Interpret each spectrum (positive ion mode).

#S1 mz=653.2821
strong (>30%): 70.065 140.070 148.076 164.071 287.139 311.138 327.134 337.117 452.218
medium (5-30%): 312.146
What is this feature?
Ion formula probably C33H41N4O10+. RT 175 s.

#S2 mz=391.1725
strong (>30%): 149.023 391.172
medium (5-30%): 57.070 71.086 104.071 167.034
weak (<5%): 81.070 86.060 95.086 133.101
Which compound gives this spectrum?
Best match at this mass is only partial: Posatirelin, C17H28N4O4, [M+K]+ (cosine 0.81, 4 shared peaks). No confident formula. Fragments with one fitting formula: 104.071 C4H10NO2+, 71.086 C5H11+, 57.070 C4H9+. RT 240 s.

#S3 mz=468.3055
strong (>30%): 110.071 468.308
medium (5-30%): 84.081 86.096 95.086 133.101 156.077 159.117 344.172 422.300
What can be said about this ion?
Ion formula probably C24H42N3O6+. RT 231 s.
Ranked candidates for C24H41N3O6 [M+H]+: CCCCCCCCC1OOC(CCCCCCCC(=O)NC(Cc2cnc[nH]2)C(=O)O)O1 (in silico): 0.11 | other: 0.89

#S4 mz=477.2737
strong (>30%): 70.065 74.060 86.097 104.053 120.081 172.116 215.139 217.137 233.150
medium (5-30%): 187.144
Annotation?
[M+H]+ of C21H40N4O6S; a weak lead is CCC(C)C(NC(=O)C(N)CCSC)C(=O)NC(C(=O)NC(CC(C)C)C(=O)O)C(C)O or something close to it. RT 193 s.

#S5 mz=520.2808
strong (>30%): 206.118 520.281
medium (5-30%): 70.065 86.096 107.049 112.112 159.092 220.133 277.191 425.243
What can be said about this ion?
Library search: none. No confident formula. Fragments with one fitting formula: 159.092 C10H11N2+, 112.112 C7H14N+, 86.096 C5H12N+. RT 185 s.

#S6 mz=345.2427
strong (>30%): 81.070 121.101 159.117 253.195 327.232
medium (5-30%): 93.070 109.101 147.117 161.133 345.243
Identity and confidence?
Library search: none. No confident formula. Precursor loses H2O to 327.232. Fragments with one fitting formula: 159.117 C12H15+, 121.101 C9H13+, 81.070 C6H9+. RT 248 s.

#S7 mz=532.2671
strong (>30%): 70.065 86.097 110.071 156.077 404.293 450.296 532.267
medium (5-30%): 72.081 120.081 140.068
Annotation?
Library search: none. No confident formula. Fragments with one fitting formula: 120.081 C8H10N+, 86.097 C5H12N+, 70.065 C4H8N+. RT 203 s.

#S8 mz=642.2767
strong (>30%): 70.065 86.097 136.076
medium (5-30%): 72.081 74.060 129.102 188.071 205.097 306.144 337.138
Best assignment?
C31H40N5O10+; most likely C31H39N5O10 as [M+H]+. No structure assigned. RT 208 s.
Ranked candidates for C31H39N5O10 [M+H]+: CC(O)C(=O)NC(C(=O)NC(Cc1ccc(O)cc1)C(=O)NC(C(=O)NC(Cc1c[nH]c2ccccc12)C(=O)O)C(C)O)C(C)O (in silico): 0.10 | other: 0.90

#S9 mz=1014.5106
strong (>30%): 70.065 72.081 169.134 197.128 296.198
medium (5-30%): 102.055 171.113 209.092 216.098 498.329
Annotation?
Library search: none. No confident formula. Fragments with one fitting formula: 169.134 C9H17N2O+, 72.081 C4H10N+, 70.065 C4H8N+. RT 187 s.

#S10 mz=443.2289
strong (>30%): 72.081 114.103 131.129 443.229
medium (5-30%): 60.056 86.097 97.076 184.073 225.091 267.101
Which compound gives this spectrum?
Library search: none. Tentative formulas, best first: C23H31N4O5+, score 0.86. The first would be C23H30N4O5 as [M+H]+. Fragments with one fitting formula: 131.129 C5H15N4+, 86.097 C5H12N+, 72.081 C4H10N+. RT 188 s.

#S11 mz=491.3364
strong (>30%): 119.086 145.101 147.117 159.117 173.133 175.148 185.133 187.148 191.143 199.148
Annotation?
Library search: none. No confident formula. Fragments with one fitting formula: 173.133 C13H17+, 159.117 C12H15+, 119.086 C9H11+. RT 241 s.

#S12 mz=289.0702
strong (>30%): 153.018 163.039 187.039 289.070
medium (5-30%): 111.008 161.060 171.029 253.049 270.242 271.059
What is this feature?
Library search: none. No confident formula. Precursor loses H2O to 271.059, 2 H2O to 253.049. Fragments with one fitting formula: 111.008 C5H3O3+. RT 216 s.

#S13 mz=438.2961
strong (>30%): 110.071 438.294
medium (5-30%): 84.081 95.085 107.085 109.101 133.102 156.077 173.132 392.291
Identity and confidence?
Ion formula probably C23H40N3O5+. RT 249 s.

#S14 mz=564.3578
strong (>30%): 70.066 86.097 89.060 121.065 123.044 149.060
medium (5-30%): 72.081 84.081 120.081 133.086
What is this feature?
The ion is C24H54NO13+. Likely class: Organooxygen compounds. This scan alone may not settle the call. RT 181 s.

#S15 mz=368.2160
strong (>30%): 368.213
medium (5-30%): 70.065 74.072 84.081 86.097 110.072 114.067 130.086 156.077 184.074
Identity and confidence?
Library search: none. No confident formula. Fragments with one fitting formula: 86.097 C5H12N+, 84.081 C5H10N+, 70.065 C4H8N+. RT 196 s.

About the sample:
Source: Mus musculus
MS platform: Q Exactive
Preparation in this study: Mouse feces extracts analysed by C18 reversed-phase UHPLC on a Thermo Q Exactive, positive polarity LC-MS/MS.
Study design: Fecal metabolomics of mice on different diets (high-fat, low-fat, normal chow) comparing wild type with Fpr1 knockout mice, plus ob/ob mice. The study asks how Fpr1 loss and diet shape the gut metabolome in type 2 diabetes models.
Material: feces
Genotype: ob/ob leptin-deficient
Medium: normal chow diet
Title: SEED - Fpr1
Tags: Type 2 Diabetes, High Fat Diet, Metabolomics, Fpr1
